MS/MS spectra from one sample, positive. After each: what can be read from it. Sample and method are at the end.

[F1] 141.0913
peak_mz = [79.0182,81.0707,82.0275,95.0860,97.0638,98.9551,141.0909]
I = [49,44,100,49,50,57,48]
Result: C8H13O2+; most likely C8H12O2 as [M+H]+. No structure assigned. Estimated probability 0.96. tR 115 s.
Peak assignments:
- 141.0909 precursor
- 97.0638 C6H9O+
- 95.0860 C7H11+
- 81.0707 C6H9+
- 79.0182 C5H3O+
Possible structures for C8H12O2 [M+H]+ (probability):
- 0.26 Vinylcyclohexene dioxide, C1CC2OC2CC1C1CO1
- 0.07 2,4-hexadienyl acetate, CC=CC=CCOC(C)=O
- 0.06 1-(cyclopenten-1-yl)ethyl formate, CC(OC=O)C1=CCCC1
- 0.04 methyl (1R,2R)-2-methylcyclopent-3-ene-1-carboxylate, COC(=O)C1CC=CC1C
- 0.57 other

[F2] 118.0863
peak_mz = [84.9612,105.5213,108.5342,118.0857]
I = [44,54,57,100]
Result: Tentative composition C5H12NO2+. A better scan would help confirm this. Much of the strong signal is not assigned to this ion. tR 125 s.

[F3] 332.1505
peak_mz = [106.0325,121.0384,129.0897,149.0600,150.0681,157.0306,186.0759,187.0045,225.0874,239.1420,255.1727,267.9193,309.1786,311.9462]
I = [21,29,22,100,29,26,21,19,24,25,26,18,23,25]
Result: Tentative composition C18H22NO5+. tR 126 s.

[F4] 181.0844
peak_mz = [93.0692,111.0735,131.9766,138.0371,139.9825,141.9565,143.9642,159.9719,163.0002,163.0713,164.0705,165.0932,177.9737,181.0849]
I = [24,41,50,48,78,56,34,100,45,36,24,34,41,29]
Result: Tentative composition C10H13O3+. A better scan would help confirm this. Much of the strong signal is not assigned to this ion. tR 116 s.

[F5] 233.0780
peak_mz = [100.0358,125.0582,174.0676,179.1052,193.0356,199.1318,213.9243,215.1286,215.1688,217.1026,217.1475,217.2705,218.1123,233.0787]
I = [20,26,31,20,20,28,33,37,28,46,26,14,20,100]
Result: Tentative composition C11H14NaO4+. Another ion of the same compound would help confirm this. Much of the strong signal is not assigned to this ion. tR 112 s.

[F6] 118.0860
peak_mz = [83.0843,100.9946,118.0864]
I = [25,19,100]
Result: Tentative composition C5H12NO2+. A better scan would help confirm this. tR 116 s.

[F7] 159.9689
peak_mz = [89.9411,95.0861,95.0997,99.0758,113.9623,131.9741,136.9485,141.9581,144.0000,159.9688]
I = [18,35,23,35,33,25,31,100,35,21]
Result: Losses from the precursor: H2O to 141.9581, CO to 131.9741. tR 107 s.

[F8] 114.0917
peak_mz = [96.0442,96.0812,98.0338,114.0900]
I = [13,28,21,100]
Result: C6H12NO+; most likely C6H11NO as [M+H]+. No structure assigned. tR 123 s.

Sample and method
Organism listed for the study: Homo sapiens
Instrument: maXis
Preparation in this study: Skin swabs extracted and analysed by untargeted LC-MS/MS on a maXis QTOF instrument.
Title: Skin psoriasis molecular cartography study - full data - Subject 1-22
Tags: Skin, Psoriasis
